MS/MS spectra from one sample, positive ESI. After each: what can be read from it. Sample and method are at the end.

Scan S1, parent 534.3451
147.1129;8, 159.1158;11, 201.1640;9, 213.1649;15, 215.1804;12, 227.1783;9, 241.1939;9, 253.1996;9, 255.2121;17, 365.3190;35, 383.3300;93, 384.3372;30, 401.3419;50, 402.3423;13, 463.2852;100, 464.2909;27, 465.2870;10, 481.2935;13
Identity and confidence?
Composition C27H52NO7S+; not identified further. This scan alone may not settle the call. Retention time: 325 s.

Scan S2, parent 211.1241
115.0604;1, 128.0606;1, 143.0752;1, 154.0642;1, 155.0548;2, 156.0811;5 = C11H10N+, 166.0684;6, 166.1329;1, 167.0772;2, 168.0824;2 = C12H10N+, 169.0843;1, 181.0590;1, 182.0863;1, 183.0925;40 = C12H11N2+, 184.0961;5, 185.1118;1, 194.0935;1, 211.1238;100 = C14H15N2+ precursor
What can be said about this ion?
Ion C14H15N2+, likely [M+H]+ of C14H14N2; structure open. This scan alone may not settle the call. Retention time: 208 s.

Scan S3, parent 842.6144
158.0826;2, 201.1645;3, 321.2564;4, 339.2673;11 = C24H35O+, 340.2697;3, 357.2780;3, 414.2984;100, 415.3031;31, 416.3072;6, 432.3089;16, 433.3130;5, 450.3199;8, 451.3261;2
Identity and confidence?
Best ion formula, uncertain: C50H84NO9+. Another ion of the same compound would help confirm this. Retention time: 337 s.

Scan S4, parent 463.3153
145.1039;18, 158.0814;24 = C7H12NO3+, 159.1196;27, 161.1357;17, 171.1172;12 = C13H15+, 175.1133;13 = C12H15O+, 185.1355;14, 199.1484;19 = C15H19+, 209.1332;12 = C16H17+, 213.1658;23 = C16H21+, 253.1940;18 = C14H25N2O2+, 271.2112;20, 301.0680;36, 337.2520;16, 412.2855;13, 445.3040;61, 446.2994;16, 463.3166;100 = C26H43N2O5+ precursor
Which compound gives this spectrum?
Best ion formula, uncertain: C26H43N2O5+. Retention time: 216 s.

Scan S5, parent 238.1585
110.0601;2, 131.0848;1, 159.0875;1, 162.0491;1, 168.0883;2, 178.0901;1, 179.0392;2, 193.0882;1, 194.0779;1, 197.1241;1, 222.0772;1, 222.1288;28 = C16H16N+, 223.1354;18, 224.1397;3, 227.0937;3, 236.0536;1, 236.1336;1, 238.1592;100 = C17H20N+ precursor
What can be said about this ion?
Ion C17H20N+, likely [M+H]+ of C17H19N; structure open. Retention time: 216 s.

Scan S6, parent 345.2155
133.0911;1, 144.0882;2, 146.1012;2, 153.0694;2 = C12H9+, 160.1160;1, 172.1159;2, 186.1229;2, 233.0352;2, 270.1864;11 = C18H24NO+, 271.1855;3, 288.1981;16 = C18H26NO2+, 289.2028;3, 299.2103;3, 301.2268;20 = C19H29N2O+, 302.2301;4, 327.0765;6, 343.1432;2, 345.2165;100 = C20H29N2O3+ precursor
What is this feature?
Best ion formula, uncertain: C20H29N2O3+. Retention time: 180 s.

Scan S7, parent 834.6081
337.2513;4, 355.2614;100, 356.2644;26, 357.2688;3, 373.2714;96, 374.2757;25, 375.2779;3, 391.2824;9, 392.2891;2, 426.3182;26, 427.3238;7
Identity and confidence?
Composition C48H84NO10+; not identified further. Another ion of the same compound would help confirm this. Retention time: 297 s.

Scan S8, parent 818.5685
146.9823;39 = C2H5NaO4P+, 184.0740;100, 185.0786;7, 327.2891;3, 611.5436;6, 612.5491;4, 613.5214;5, 633.5189;14, 634.5173;6, 635.4986;24, 636.5003;11, 673.5175;5, 757.5107;30, 758.5185;17 = C42H74NNaO7P+, 759.4985;12 = C42H73NaO8P+, 760.4891;5 = C41H72NNaO8P+, 816.5895;15, 818.5724;12 = C45H82NNaO8P+ precursor
Annotation?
Best ion formula, uncertain: C45H82NNaO8P+. Likely class: Glycerophospholipids. This scan alone may not settle the call. Retention time: 502 s.

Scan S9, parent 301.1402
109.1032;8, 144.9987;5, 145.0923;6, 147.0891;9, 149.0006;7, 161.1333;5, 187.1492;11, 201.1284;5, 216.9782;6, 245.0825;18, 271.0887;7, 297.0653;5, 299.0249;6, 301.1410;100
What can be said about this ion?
Best ion formula, uncertain: C16H22NaO4+. This scan alone may not settle the call. Retention time: 379 s.

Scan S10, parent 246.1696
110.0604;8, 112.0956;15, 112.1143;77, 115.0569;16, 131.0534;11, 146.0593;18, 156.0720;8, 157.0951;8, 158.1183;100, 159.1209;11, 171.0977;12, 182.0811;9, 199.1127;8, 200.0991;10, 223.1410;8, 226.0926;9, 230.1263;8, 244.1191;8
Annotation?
Composition C12H24NO4+; not identified further. Retention time: 163 s.

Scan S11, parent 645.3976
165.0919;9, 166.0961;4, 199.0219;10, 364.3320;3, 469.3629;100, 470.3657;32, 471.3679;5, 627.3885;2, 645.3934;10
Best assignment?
Ion C35H58NaO9+, likely [M+Na]+ of C35H58O9; structure open. Retention time: 403 s.

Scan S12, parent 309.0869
147.0499;3, 171.1208;3, 180.0869;2, 195.0747;2, 195.0956;2, 205.0783;5 = C14H9N2+, 206.0847;21, 207.0943;10 = C14H11N2+, 208.0754;4, 213.1504;3, 223.1088;2, 233.0652;3, 234.0764;5, 235.0859;8, 263.0807;100 = C16H11N2O2+, 264.0876;17, 281.0940;9 = C16H13N2O3+, 282.0992;3
Identity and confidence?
[M+H]+ of C17H12N2O4, probably Flazin, O=C(O)c1cc2c([nH]c3ccccc32)c(-c2ccc(CO)o2)n1. Likely class: Harmala alkaloids. Retention time: 237 s.
Candidates for C17H12N2O4 [M+H]+, with the chance of each: 80% Flazin, O=C(O)c1cc2c([nH]c3ccccc32)c(-c2ccc(CO)o2)n1; 20% none of these

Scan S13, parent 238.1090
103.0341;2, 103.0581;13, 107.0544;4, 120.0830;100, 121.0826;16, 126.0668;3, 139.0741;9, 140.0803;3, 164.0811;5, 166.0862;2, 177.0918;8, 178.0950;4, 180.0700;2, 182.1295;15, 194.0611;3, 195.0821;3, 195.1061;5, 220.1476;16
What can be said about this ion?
Composition C12H16NO4+; not identified further. This scan alone may not settle the call. Much of the strong signal is not assigned to this ion. Retention time: 182 s.

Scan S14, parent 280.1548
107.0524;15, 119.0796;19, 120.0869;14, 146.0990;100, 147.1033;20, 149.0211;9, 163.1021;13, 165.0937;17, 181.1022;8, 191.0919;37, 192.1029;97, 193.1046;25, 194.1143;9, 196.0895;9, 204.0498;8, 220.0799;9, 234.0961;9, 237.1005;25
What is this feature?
Best ion formula, uncertain: C15H22NO4+. Much of the strong signal is not assigned to this ion. Retention time: 199 s.

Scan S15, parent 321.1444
198.0938;15 = C13H12NO+, 200.1156;13, 214.0845;17, 215.0807;31 = C12H11N2O2+, 215.1101;15, 227.1155;21, 228.0956;24, 229.1000;22 = C13H13N2O2+, 241.0880;13 = C15H13O3+, 243.1137;57 = C14H15N2O2+, 244.1160;26, 255.1119;66, 256.1002;37 = C15H14NO3+, 257.1284;100 = C15H17N2O2+, 258.1148;46 = C15H16NO3+, 259.1190;17, 285.1216;87, 286.1276;24
What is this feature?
Ion C16H21N2O5+, likely [M+H]+ of C16H20N2O5; structure open. Retention time: 205 s.
Candidates for C16H20N2O5 [M+H]+, with the chance of each: 35% Cc1ncc(CO)c(Cc2nc(C)c(O)c(CO)c2CO)c1O; 10% Cc1ncc(CO)c(C(CO)c2[nH]cc(C)c(=O)c2CO)c1O; 9% Cc1ncc(CO)c(CO)c1Oc1c(C)ncc(CO)c1CO; 6% Cc1ncc(Cc2nc(C)c(O)c(CO)c2CO)c(CO)c1O; 40% none of these

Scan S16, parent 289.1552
130.0570;15, 130.0666;19 = C9H8N+, 132.0480;15, 142.0527;7, 144.1049;12, 145.1050;8, 156.1076;9, 158.0594;100 = C10H8NO+, 159.0641;11, 160.0766;19 = C10H10NO+, 175.0891;16, 182.0899;8, 185.0739;12, 204.0717;8, 213.0587;8, 243.1463;35, 244.1487;9, 289.1529;29 = C16H21N2O3+ precursor
Best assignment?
Ion C16H21N2O3+, likely [M+H]+ of C16H20N2O3; structure open. Likely class: Carboxylic acids and derivatives. This scan alone may not settle the call. Retention time: 192 s.

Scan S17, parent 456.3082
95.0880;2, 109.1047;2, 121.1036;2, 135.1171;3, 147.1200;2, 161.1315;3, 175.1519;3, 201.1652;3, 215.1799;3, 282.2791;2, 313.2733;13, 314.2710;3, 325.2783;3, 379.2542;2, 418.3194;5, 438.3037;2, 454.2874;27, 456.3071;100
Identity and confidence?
Best ion formula, uncertain: C26H43NNaO4+. Another ion of the same compound would help confirm this. Retention time: 349 s.

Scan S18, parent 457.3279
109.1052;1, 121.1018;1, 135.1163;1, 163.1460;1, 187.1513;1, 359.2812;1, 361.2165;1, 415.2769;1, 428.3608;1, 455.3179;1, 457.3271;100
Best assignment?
Best ion formula, uncertain: C27H46NaO4+. Another ion of the same compound would help confirm this. Retention time: 420 s.

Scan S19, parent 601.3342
98.9845;4, 155.0118;16 = C3H8O5P+, 165.0922;5 = C10H13O2+, 173.0224;5 = C3H10O6P+, 261.0346;4, 267.2659;3, 301.1374;2, 335.0707;2, 341.3039;100 = C21H41O3+, 342.3087;26, 343.3087;3
Identity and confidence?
Probably LPI 18:0, C27H53O12P, as [M+H]+. Retention time: 398 s.

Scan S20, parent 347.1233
138.0573;25, 164.0733;31, 166.0545;25, 198.0901;24, 208.0616;41 = C10H10NO4+, 226.0863;83 = C14H12NO2+, 227.0877;27, 241.0967;100 = C14H13N2O2+, 255.1129;26 = C15H15N2O2+, 256.0984;37 = C15H14NO3+, 259.1089;28 = C14H15N2O3+, 268.0954;26, 269.0914;36, 283.1060;37, 284.0946;33 = C16H14NO4+, 287.1017;69 = C15H15N2O4+, 301.1165;47, 347.1263;57 = C17H19N2O6+ precursor
Identity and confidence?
Ion C17H19N2O6+, likely [M+H]+ of C17H18N2O6; structure open. Retention time: 165 s.

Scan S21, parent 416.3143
107.0864;47 = C8H11+, 133.1036;81, 135.1182;51 = C10H15+, 147.1177;75 = C11H15+, 149.1338;85 = C11H17+, 159.1196;61, 161.1364;71, 163.1486;50 = C12H19+, 173.1298;48, 175.1503;54 = C13H19+, 177.1278;61 = C12H17O+, 187.1501;52 = C14H19+, 201.1659;84 = C15H21+, 213.1666;67 = C16H21+, 215.1800;82 = C16H23+, 323.2702;100, 339.2660;46, 341.2798;64
Which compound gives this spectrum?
Composition C26H42NO3+; not identified further. Likely class: Steroids and steroid derivatives. Retention time: 365 s.

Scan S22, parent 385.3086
109.1035;14, 133.1021;21 = C10H13+, 135.1195;25, 147.1169;35 = C11H15+, 149.1343;19 = C11H17+, 159.1204;14, 161.1345;24 = C12H17+, 163.1495;14 = C12H19+, 175.1455;29, 201.1632;17 = C15H21+, 215.1810;49 = C16H23+, 229.1966;13 = C17H25+, 233.0337;14, 257.2266;13 = C19H29+, 275.1959;16, 303.2318;15 = C20H31O2+, 327.0770;100, 385.3086;36 = C26H41O2+ precursor
What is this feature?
Best ion formula, uncertain: C26H41O2+. Likely class: Steroids and steroid derivatives. Retention time: 366 s.

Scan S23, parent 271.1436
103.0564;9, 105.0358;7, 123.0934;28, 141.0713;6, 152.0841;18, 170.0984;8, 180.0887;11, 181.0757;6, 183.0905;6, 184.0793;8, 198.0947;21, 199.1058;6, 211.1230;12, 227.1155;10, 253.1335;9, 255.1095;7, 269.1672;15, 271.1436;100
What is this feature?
Best ion formula, uncertain: C16H19N2O2+. Retention time: 169 s.

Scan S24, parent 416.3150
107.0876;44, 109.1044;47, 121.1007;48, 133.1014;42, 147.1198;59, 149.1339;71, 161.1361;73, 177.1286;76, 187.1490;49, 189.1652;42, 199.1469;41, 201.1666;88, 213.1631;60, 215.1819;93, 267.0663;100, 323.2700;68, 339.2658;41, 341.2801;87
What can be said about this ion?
Composition C26H42NO3+; not identified further. This scan alone may not settle the call. Retention time: 363 s.

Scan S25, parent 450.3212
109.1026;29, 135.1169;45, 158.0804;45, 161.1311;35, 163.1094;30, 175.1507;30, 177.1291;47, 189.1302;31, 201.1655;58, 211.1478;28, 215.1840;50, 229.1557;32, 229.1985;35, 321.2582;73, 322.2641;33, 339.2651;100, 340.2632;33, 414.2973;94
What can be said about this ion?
Low-mass fragments fit 109.1026 C8H13+. Retention time: 437 s.

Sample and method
Source given for the study: animalia
Mass spectrometer: maXis
Preparation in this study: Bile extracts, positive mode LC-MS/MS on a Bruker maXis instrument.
Sample: method: positive mode LC-MS/MS, maXis; material: bile
Study: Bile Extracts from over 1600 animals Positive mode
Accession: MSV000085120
